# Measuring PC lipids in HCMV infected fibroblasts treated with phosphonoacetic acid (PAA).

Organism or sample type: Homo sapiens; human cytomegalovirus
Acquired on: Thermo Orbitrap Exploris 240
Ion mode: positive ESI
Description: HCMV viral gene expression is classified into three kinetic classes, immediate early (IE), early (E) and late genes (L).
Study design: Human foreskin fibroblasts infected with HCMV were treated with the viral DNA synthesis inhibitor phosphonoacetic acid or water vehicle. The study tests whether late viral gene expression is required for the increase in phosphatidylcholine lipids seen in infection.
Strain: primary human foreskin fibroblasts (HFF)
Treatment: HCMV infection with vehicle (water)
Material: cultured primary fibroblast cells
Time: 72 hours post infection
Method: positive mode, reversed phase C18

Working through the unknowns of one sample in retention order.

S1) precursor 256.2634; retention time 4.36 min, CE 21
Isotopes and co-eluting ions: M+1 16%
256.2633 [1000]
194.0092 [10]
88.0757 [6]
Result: Composition C16H34NO+; not identified further. A better scan would help confirm this.

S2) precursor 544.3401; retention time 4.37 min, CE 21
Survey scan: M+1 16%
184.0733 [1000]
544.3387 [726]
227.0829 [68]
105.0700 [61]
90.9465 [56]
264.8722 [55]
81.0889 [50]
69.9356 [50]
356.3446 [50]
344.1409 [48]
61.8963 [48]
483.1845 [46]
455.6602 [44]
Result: Ion C28H51NO7P+, likely [M+H]+ of C28H50NO7P; structure open. Likely class: Glycerophospholipids. A better scan would help confirm this.
Peak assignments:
- m/z 544.3387 precursor
- m/z 227.0829 C11H16O3P+
- m/z 184.0733 C5H15NO4P+
- m/z 105.0700 C8H9+

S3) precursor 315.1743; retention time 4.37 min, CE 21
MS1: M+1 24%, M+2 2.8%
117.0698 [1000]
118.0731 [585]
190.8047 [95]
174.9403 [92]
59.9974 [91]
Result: Tentative composition C23H23O+. A better scan would help confirm this.
Peak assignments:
- m/z 117.0698 C9H9+

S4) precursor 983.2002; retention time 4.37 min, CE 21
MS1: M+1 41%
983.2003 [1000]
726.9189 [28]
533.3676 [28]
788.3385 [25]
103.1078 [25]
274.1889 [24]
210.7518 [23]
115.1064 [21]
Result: Composition C50H40NaO20+; not identified further. This ion alone may not settle the call.

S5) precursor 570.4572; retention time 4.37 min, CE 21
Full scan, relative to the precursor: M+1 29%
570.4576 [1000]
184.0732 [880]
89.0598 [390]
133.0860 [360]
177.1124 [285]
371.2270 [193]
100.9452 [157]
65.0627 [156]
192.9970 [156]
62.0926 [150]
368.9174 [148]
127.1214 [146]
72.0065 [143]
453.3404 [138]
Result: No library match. No confident formula.

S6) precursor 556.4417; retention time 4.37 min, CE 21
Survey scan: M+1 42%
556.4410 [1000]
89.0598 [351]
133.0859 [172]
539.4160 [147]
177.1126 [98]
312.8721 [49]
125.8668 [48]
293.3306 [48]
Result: Likely Octaethylene glycol monododecyl ether, CCCCCCCCCCCCOCCOCCOCCOCCOCCOCCOCCOCCO or a close isomer (C28H58O9, [M+NH4]+).
Peak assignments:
- m/z 556.4410 precursor
- m/z 539.4160 C28H59O9+ (loss of NH3)
- m/z 177.1126 C8H17O4+
- m/z 133.0859 C6H13O3+
- m/z 89.0598 C4H9O2+
Ranked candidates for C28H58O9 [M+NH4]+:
- Octaethylene glycol monododecyl ether, CCCCCCCCCCCCOCCOCCOCCOCCOCCOCCOCCOCCO (74%)
- not listed (26%)

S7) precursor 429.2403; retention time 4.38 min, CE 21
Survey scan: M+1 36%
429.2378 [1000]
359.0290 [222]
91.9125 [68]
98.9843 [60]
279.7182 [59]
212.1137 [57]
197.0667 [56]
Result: Likely siloxane background ion. A better scan would help confirm this.

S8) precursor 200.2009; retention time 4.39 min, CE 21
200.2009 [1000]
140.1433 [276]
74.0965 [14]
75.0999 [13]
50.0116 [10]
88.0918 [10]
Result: Ion C12H26NO+, likely [M+H]+ of C12H25NO; structure open.
Peak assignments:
- m/z 200.2009 precursor
- m/z 140.1433 C9H18N+ (loss of C3H8O)
- m/z 74.0965 C4H12N+

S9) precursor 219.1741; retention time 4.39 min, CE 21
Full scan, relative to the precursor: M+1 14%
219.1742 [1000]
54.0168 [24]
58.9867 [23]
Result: Tentative composition C15H23O+. A better scan would help confirm this.

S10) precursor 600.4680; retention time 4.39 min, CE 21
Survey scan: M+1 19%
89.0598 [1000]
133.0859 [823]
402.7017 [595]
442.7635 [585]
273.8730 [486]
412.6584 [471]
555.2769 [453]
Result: [M+NH4]+ of C30H62O10; a weak lead is Polidocanol, CCCCCCCCCCCCOCCOCCOCCOCCOCCOCCOCCOCCOCCO or something close to it. Much of the strong signal is not assigned to this ion.

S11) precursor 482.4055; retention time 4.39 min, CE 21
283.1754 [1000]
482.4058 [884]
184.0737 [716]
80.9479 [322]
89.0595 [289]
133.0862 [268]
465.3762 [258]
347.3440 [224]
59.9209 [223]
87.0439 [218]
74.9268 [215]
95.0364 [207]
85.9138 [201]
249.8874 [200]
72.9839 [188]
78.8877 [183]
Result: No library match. No confident formula. The spectrum may be mixed.

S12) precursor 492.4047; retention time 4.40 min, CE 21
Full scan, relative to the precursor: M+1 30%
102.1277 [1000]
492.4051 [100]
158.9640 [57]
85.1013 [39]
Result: [M+H]+ of C30H53NO4; a weak lead is CCCCCCNC(=O)CCC(C)C1CCC2C3C(O)CC4CC(O)CCC4(C)C3CC(O)C12C or something close to it.
Peak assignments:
- m/z 492.4051 precursor
- m/z 102.1277 C6H16N+
Ranked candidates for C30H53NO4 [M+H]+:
- CCCCCCNC(=O)CCC(C)C1CCC2C3C(O)CC4CC(O)CCC4(C)C3CC(O)C12C (24%)
- CCCCCCNC(=O)CCC(C)C1CCC2C3C(O)C(O)C4CC(O)CCC4(C)C3CCC12C (in silico) (4%)
- not listed (72%)

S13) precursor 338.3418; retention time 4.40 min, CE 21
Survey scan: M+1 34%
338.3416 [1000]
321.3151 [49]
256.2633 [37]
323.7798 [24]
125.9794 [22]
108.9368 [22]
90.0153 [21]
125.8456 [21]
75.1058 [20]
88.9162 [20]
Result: Ion C22H44NO+, likely [M+H]+ of C22H43NO; structure open.

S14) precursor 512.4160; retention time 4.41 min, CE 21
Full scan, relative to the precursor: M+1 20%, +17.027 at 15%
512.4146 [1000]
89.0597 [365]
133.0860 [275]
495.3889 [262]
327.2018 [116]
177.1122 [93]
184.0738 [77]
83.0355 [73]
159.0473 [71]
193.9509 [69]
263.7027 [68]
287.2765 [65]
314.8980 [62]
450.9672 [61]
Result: Tentative composition C26H58NO8+.
Peak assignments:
- m/z 512.4146 precursor
- m/z 495.3889 C26H55O8+ (loss of NH3)
- m/z 327.2018 C14H31O8+
- m/z 184.0738 C9H12O4+•
- m/z 177.1122 C8H17O4+
- m/z 133.0860 C6H13O3+
- m/z 89.0597 C4H9O2+
Ranked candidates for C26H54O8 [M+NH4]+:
- Dodecylheptaglycol, CCCCCCCCCCCCOCCOCCOCCOCCOCCOCCOCCO (26%)
- not listed (74%)

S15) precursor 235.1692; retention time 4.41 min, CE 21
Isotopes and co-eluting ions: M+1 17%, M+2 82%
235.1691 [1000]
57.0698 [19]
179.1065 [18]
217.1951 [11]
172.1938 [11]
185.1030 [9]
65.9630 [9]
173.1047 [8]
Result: [M+H]+ of C15H22O2; a weak lead is 3,5-Ditert-butyl-4-hydroxybenzaldehyde, CC(C)(C)c1cc(C=O)cc(C(C)(C)C)c1O or something close to it.
